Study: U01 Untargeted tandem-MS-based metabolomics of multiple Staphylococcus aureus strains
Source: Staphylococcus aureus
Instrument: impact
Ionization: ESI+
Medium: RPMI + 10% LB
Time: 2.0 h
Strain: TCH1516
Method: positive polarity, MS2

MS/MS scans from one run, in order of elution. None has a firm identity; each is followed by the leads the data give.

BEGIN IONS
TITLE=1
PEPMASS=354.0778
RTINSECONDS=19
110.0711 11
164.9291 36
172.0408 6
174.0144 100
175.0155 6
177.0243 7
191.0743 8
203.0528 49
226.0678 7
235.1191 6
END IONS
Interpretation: Losses from the precursor: C6H12O6 to 174.0144. Tentative formulas, best first: C11H20N3O6S2+ 0.09.

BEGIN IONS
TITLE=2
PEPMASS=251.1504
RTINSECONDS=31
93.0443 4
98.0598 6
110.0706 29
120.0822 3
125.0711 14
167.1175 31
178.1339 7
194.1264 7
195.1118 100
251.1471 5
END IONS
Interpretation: Likely formula C12H18N4O2 ([M+H]+, ion C12H19N4O2+). Class: Carboxylic acids and derivatives. A better scan would help confirm this.
Candidates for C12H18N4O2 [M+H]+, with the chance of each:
- Cyclo(histidyl-leucyl), CC(C)CC1NC(=O)C(Cc2cnc[nH]2)NC1=O, p=0.30
- not listed, p=0.70
Peaks:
- 98.0598 = C5H8NO+
- 110.0706 = C5H8N3+
- 125.0711 = C6H9N2O+
- 167.1175 = C9H15N2O+
- 178.1339 = C10H16N3+
- 194.1264 = C10H16N3O+
- 195.1118 = C10H15N2O2+
- 251.1471 = precursor

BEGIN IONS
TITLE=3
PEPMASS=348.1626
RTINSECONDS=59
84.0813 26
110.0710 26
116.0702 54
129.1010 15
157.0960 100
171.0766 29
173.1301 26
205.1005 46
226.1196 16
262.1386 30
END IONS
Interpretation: Small ions: 116.0702 C5H10NO2+, 84.0813 C5H10N+.

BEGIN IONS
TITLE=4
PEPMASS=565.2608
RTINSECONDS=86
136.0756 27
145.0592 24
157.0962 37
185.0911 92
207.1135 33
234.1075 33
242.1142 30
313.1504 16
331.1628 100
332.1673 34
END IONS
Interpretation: Likely formula C25H36N6O9 ([M+H]+, ion C25H37N6O9+). Class: Polypeptides. A better scan would help confirm this.
Candidates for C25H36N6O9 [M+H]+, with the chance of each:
- CC(N)C(=O)NC(Cc1ccc(O)cc1)C(=O)N1CCCC1C(=O)NC(CO)C(=O)NCC(=O)NC(C)C(=O)O (in silico), p=0.09
- CC(NC(=O)CNC(=O)C(CO)NC(=O)C1CCCN1C(=O)C(C)NC(=O)C(N)Cc1ccc(O)cc1)C(=O)O (in silico), p=0.03
- not listed, p=0.88
Peaks:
- 136.0756 = C8H10NO+
- 145.0592 = C5H9N2O3+
- 157.0962 = C7H13N2O2+
- 185.0911 = C8H13N2O3+
- 207.1135 = C11H15N2O2+
- 234.1075 = C8H16N3O5+
- 331.1628 = C18H23N2O4+

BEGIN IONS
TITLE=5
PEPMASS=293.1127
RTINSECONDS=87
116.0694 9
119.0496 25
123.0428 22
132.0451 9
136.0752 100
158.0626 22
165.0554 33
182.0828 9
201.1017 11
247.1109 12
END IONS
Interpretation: Ion formula probably C14H17N2O5+. Class: Carboxylic acids and derivatives.
Candidates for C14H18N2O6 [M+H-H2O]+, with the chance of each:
- Glutamyltyrosine, NC(CCC(=O)NC(Cc1ccc(O)cc1)C(=O)O)C(=O)O, p=0.21
- not listed, p=0.79
Peaks:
- 116.0694 = C5H10NO2+
- 119.0496 = C8H7O+
- 123.0428 = C7H7O2+
- 132.0451 = C8H6NO+
- 136.0752 = C8H10NO+
- 201.1017 = C12H13N2O+

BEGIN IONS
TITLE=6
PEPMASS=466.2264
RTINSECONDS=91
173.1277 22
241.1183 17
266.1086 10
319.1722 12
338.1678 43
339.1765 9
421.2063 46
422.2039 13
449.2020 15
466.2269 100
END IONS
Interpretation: Likely formula C19H33N5O7 ([M+Na]+, ion C19H33N5NaO7+). A better scan would help confirm this.
Peaks:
- 421.2063 = C18H30N4NaO6+
- 449.2020 = C19H30N4NaO7+
- 466.2269 = precursor

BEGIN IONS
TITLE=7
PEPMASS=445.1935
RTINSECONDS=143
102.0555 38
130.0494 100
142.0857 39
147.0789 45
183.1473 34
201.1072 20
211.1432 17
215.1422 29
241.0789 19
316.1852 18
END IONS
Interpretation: Small ions: 130.0494 C5H8NO3+, 102.0555 C4H8NO2+.

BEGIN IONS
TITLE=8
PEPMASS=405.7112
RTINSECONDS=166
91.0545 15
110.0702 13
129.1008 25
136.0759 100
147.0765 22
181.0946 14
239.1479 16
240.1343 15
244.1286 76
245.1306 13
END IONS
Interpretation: Small ions: 136.0759 C8H10NO+, 91.0545 C7H7+.

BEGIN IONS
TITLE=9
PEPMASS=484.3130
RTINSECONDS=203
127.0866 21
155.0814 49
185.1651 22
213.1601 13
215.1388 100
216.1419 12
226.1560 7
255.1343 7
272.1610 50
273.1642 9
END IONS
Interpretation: Tentatively CC(C)CC(NC(=O)C(N)C(C)C)C(=O)NCC(=O)N1CCCC1C(=O)NC(C(=O)O)C(C)C or a related isomer (C23H41N5O6, [M+H]+). Class: Polypeptides.
Candidates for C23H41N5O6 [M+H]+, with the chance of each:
- CC(C)CC(NC(=O)C(N)C(C)C)C(=O)NCC(=O)N1CCCC1C(=O)NC(C(=O)O)C(C)C, p=0.20
- CCC(C)C(NC(=O)C(N)C(C)C)C(=O)NCC(=O)N1CCCC1C(=O)NC(C(=O)O)C(C)C (in silico), p=0.04
- CCC(C)C(N)C(=O)NC(C(=O)NCC(=O)N1CCCC1C(=O)NC(C(=O)O)C(C)C)C(C)C (in silico), p=0.03
- not listed, p=0.73
Peaks:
- 127.0866 = C6H11N2O+
- 155.0814 = C7H11N2O2+
- 185.1651 = C10H21N2O+
- 213.1601 = C11H21N2O2+
- 215.1388 = C10H19N2O3+
- 255.1343 = C12H19N2O4+

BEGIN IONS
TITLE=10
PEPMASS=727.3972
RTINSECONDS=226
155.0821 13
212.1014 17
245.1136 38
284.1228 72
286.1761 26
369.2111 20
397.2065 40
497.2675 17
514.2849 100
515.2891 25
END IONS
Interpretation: Ion formula probably C32H55N8O11+.
Peaks:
- 155.0821 = C7H11N2O2+
- 212.1014 = C9H14N3O3+

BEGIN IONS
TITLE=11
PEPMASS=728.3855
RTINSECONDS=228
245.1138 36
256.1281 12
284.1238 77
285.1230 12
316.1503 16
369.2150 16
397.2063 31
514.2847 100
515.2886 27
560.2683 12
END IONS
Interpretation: Ion formula probably C32H54N7O12+.
Peaks:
- 285.1230 = C16H17N2O3+
- 369.2150 = C22H29N2O3+

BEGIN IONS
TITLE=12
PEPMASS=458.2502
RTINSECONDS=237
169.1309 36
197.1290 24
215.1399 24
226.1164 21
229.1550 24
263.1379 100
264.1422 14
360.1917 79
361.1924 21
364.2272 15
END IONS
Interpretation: Unassigned.

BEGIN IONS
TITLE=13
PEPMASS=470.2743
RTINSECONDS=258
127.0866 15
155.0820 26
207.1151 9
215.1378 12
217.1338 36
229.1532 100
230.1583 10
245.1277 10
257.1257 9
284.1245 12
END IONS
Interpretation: Unassigned.

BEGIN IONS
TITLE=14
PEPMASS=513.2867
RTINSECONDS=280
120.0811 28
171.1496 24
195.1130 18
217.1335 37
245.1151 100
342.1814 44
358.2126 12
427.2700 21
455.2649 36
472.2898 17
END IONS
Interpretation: Small ions: 171.1496 C9H19N2O+, 120.0811 C8H10N+.

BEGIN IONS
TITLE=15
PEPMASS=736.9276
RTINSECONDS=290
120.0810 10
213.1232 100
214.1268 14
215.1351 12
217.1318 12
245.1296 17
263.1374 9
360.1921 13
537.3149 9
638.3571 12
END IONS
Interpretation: Small ions: 120.0810 C8H10N+.

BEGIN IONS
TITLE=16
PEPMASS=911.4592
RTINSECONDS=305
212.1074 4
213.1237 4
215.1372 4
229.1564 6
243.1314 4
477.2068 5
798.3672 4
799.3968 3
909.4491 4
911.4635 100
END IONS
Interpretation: Likely formula C46H64N8O10 ([M+Na]+, ion C46H64N8NaO10+). Class: Carboxylic acids and derivatives. This ion alone may not settle the call.

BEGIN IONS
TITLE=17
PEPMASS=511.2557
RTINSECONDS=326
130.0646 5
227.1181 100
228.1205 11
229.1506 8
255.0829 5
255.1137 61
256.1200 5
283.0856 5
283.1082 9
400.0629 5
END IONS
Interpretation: Likely formula C27H34N4O6 ([M+H]+, ion C27H35N4O6+). A better scan would help confirm this.
Peaks:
- 130.0646 = C9H8N+
- 227.1181 = C14H15N2O+
- 283.1082 = C16H15N2O3+

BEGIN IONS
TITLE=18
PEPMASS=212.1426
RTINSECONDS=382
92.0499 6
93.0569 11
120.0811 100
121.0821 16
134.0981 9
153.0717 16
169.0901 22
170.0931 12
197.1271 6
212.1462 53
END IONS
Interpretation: Tentative formulas, best first: C15H18N+ 0.83. Top candidate: [M+H]+ of C15H17N. Assuming C15H18N+: assigned ions: 120.0811 C8H10N+, 92.0499 C6H6N+.

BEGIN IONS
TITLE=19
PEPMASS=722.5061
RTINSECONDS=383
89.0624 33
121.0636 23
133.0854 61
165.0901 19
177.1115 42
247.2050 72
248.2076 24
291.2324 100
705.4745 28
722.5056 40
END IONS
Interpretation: Tentatively CCCCCCCCCc1ccc(OCCOCCOCCOCCOCCOCCOCCOCCOCCOCCOCCO)cc1 or a related isomer (C37H68O12, [M+NH4]+).
Candidates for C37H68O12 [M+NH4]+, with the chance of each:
- CCCCCCCCCc1ccc(OCCOCCOCCOCCOCCOCCOCCOCCOCCOCCOCCO)cc1, p=0.27
- CCCCCCC(C)(C)c1ccc(OCCOCCOCCOCCOCCOCCOCCOCCOCCOCCOCCO)cc1, p=0.14
- CCC(C)CCC(CC)c1ccc(OCCOCCOCCOCCOCCOCCOCCOCCOCCOCCOCCO)cc1, p=0.03
- not listed, p=0.56
Peaks:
- 121.0636 = C8H9O+
- 133.0854 = C6H13O3+
- 165.0901 = C10H13O2+
- 177.1115 = C8H17O4+
- 247.2050 = C17H27O+
- 291.2324 = C19H31O2+
- 705.4745 = C37H69O12+
- 722.5056 = precursor

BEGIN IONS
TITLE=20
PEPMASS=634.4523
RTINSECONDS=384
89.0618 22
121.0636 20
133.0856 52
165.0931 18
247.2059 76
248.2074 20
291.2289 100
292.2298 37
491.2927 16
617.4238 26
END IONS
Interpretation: [M+NH4]+ of C33H60O10; best candidate, uncertain: Nonoxynol-9, CCCCCCCCCc1ccc(OCCOCCOCCOCCOCCOCCOCCOCCOCCO)cc1. Class: Phenol ethers.
Candidates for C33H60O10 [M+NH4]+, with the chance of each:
- Nonoxynol-9, CCCCCCCCCc1ccc(OCCOCCOCCOCCOCCOCCOCCOCCOCCO)cc1, p=0.51
- CCC(C)CCC(CC)c1ccc(OCCOCCOCCOCCOCCOCCOCCOCCOCCO)cc1, p=0.07
- CCC(C)CC(C)(CC)c1ccc(OCCOCCOCCOCCOCCOCCOCCOCCOCCO)cc1, p=0.06
- CCCCCCC(C)(C)c1ccc(OCCOCCOCCOCCOCCOCCOCCOCCOCCO)cc1, p=0.05
- not listed, p=0.31
Peaks:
- 121.0636 = C8H9O+
- 133.0856 = C6H13O3+
- 247.2059 = C17H27O+
- 291.2289 = C19H31O2+
- 617.4238 = C33H61O10+
